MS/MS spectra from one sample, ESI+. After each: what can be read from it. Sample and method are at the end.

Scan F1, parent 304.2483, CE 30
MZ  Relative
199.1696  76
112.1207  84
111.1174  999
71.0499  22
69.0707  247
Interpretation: Likely 2,2,4-Trimethyl-1,3-pentadienol diisobutyrate, CC(C)C(=O)OCC(C)(C)C(OC(=O)C(C)C)C(C)C (C16H30O4, [M+NH4]+). Class: Carboxylic acids and derivatives. Observed at 36.4 min.
Ranked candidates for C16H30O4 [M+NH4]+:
2,2,4-Trimethyl-1,3-pentadienol diisobutyrate, CC(C)C(=O)OCC(C)(C)C(OC(=O)C(C)C)C(C)C: 0.87
(3-butanoyloxy-2,2,4-trimethylpentyl) butanoate, CCCC(=O)OCC(C)(C)C(OC(=O)CCC)C(C)C: 0.04
not listed: 0.09
Peaks:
69.0707: C5H9+
111.1174: C8H15+
199.1696: C12H23O2+

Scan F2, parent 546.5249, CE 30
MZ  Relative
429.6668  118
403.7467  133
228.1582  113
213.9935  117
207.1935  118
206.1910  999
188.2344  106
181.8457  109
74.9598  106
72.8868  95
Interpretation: Ranked ion formulas (unconfirmed): C36H68NO2+ 0.10. Observed at 36.4 min.

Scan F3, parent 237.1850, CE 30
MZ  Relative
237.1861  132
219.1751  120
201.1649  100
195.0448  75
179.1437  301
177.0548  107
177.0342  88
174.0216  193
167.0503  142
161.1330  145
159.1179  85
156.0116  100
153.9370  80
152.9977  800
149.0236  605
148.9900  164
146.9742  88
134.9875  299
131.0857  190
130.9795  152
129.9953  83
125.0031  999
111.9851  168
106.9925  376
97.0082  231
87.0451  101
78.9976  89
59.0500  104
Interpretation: Composition C15H25O2+; not identified further. A better scan would help confirm this. Much of the strong signal is not assigned to this ion. The spectrum may be mixed. Observed at 36.4 min.

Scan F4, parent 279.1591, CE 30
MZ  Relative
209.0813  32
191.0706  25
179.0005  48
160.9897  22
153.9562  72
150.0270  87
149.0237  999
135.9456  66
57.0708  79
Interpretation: [M+H]+ of C16H22O4; a weak lead is Dibutyl phthalate, CCCCOC(=O)c1ccccc1C(=O)OCCCC or something close to it. Class: Benzene and substituted derivatives. Observed at 36.5 min.
Ranked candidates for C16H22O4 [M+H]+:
Dibutyl phthalate, CCCCOC(=O)c1ccccc1C(=O)OCCCC: 0.54
Diisobutyl phthalate, CC(C)COC(=O)c1ccccc1C(=O)OCC(C)C: 0.11
not listed: 0.35
Peaks:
57.0708: C4H9+
149.0237: C8H5O3+

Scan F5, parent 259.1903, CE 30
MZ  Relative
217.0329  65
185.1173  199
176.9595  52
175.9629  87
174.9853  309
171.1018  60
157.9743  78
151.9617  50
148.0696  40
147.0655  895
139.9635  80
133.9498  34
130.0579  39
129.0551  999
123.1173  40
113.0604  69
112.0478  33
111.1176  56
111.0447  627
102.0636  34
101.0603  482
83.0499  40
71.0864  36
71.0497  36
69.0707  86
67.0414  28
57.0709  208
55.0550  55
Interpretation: C14H27O4+; most likely C14H26O4 as [M+H]+. No structure assigned. Class: Fatty Acyls. Observed at 36.5 min.
Ranked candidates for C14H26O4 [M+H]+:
dibutyladipate, CCCCOC(=O)CCCCC(=O)OCCCC: 0.30
Diisobutyl adipate, CC(C)COC(=O)CCCCC(=O)OCC(C)C: 0.19
not listed: 0.51
Peaks:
55.0550: C4H7+
57.0709: C4H9+
69.0707: C5H9+
101.0603: C5H9O2+
111.0447: C6H7O2+
111.1176: C8H15+
113.0604: C6H9O2+
123.1173: C9H15+
129.0551: C6H9O3+
147.0655: C6H11O4+
171.1018: C9H15O3+ (C5H12O lost)
185.1173: C10H17O3+ (C4H10O lost)

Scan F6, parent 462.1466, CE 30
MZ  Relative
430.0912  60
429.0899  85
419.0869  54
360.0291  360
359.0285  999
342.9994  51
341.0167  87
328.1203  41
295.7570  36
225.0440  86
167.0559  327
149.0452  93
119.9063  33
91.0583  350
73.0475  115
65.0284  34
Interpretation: Reads as siloxane background ion. Observed at 36.5 min.

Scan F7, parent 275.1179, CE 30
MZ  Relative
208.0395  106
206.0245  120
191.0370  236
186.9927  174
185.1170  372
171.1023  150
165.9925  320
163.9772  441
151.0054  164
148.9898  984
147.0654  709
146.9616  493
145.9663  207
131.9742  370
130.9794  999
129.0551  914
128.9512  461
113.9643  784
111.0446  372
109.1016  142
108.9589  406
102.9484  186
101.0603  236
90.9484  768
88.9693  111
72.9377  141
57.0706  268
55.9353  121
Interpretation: Probably not a sample metabolite as such: iron adduct ion, FeC11H25NO3+. Observed at 36.5 min.

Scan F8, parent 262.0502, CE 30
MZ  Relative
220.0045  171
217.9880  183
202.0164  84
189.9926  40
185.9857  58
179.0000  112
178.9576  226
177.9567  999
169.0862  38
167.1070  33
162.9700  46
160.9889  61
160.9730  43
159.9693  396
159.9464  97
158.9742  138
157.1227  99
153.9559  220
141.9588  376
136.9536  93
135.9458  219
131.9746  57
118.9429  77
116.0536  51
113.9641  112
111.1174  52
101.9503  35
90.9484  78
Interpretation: Probably not a sample metabolite as such: iron adduct ion, FeC9H18O5+. Observed at 36.6 min.

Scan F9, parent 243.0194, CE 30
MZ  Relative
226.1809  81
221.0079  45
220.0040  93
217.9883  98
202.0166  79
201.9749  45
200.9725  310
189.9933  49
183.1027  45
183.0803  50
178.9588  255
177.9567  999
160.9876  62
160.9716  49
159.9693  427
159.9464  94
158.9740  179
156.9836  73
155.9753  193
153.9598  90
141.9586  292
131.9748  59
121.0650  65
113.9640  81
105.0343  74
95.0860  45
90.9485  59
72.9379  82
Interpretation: Reads as inorganic or metal-containing ion. Observed at 36.6 min.

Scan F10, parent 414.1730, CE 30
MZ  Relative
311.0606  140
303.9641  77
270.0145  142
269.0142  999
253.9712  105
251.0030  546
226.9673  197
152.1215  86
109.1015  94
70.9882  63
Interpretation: Probably not a sample metabolite as such: iron adduct ion, FeC16H38O6S+. A better scan would help confirm this. Observed at 36.6 min.

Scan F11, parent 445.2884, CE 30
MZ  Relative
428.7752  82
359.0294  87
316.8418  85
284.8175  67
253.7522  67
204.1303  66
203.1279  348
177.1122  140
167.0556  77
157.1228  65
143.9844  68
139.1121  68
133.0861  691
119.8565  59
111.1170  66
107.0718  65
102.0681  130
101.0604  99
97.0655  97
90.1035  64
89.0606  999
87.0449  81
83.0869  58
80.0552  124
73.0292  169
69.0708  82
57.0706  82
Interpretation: Unassigned. The spectrum may be mixed. Observed at 36.7 min.

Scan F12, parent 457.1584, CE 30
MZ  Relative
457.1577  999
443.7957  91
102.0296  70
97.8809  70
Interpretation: Composition C21H26N2NaO8+; not identified further. Another ion of the same compound would help confirm this. Observed at 36.7 min.

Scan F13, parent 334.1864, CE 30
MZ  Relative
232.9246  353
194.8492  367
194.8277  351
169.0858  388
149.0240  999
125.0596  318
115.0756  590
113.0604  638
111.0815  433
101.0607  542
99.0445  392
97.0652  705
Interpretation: Tentative composition C15H28NO7+. The call may need more than this one scan. Observed at 36.7 min.
Peaks:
97.0652: C6H9O+
99.0445: C5H7O2+
101.0607: C5H9O2+
111.0815: C7H11O+
113.0604: C6H9O2+
115.0756: C6H11O2+
125.0596: C7H9O2+
149.0240: C8H5O3+
169.0858: C9H13O3+

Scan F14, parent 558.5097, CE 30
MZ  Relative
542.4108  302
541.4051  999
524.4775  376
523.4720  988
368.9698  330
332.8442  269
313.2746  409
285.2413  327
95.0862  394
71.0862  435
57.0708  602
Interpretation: Tentative composition C33H68NO5+. Observed at 36.7 min.

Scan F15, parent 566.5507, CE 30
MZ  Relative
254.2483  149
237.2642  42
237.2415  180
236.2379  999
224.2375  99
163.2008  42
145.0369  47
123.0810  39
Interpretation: Probably Cer 36:1;O2, C36H71NO3, as [M+H]+. Observed at 36.7 min.
Peaks:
224.2375: C15H30N+
236.2379: C16H30N+
254.2483: C16H32NO+

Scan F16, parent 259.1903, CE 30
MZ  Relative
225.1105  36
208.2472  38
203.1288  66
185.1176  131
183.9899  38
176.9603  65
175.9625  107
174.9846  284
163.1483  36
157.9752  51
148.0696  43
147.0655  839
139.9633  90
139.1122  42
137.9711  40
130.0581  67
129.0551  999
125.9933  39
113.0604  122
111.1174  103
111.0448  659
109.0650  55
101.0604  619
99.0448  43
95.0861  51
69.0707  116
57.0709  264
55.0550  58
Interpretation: C14H27O4+; most likely C14H26O4 as [M+H]+. No structure assigned. Class: Fatty Acyls. Observed at 36.8 min.
Ranked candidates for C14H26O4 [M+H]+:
dibutyladipate, CCCCOC(=O)CCCCC(=O)OCCCC: 0.30
Diisobutyl adipate, CC(C)COC(=O)CCCCC(=O)OCC(C)C: 0.19
not listed: 0.51
Peaks:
55.0550: C4H7+
57.0709: C4H9+
69.0707: C5H9+
95.0861: C7H11+
99.0448: C5H7O2+
101.0604: C5H9O2+
109.0650: C7H9O+
111.0448: C6H7O2+
111.1174: C8H15+
113.0604: C6H9O2+
129.0551: C6H9O3+
139.1122: C9H15O+
147.0655: C6H11O4+
185.1176: C10H17O3+ (C4H10O lost)
203.1288: C10H19O4+ (C4H8 lost)

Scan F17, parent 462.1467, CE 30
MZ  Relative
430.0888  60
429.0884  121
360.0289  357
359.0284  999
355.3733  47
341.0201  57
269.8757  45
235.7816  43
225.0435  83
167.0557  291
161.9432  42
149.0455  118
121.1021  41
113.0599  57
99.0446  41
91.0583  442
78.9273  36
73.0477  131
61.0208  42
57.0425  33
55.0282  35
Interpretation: Reads as siloxane background ion. Observed at 36.8 min.

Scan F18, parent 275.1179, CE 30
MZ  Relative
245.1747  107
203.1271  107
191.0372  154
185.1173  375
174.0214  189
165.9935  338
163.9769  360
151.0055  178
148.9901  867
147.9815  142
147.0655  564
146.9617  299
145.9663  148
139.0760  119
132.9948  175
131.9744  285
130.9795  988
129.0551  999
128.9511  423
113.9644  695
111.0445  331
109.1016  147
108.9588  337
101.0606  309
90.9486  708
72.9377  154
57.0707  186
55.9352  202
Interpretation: Probably not a sample metabolite as such: iron adduct ion, FeC11H25NO3+. Observed at 36.8 min.

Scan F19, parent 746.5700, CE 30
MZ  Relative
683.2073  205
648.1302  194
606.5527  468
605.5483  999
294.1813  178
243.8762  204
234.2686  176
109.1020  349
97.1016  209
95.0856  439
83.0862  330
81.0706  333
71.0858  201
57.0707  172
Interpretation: Composition C41H81NO8P+; not identified further. Class: Glycerophospholipids. Observed at 36.8 min.
Peaks:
57.0707: C4H9+
71.0858: C5H11+
81.0706: C6H9+
83.0862: C6H11+
95.0856: C7H11+
97.1016: C7H13+
109.1020: C8H13+

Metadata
Species named by the depositors: Reticulitermes speratus
MS platform: Q Exactive
This injection: isolate: KF_MT552; tissue: King food; organism: Reticulitermes speratus
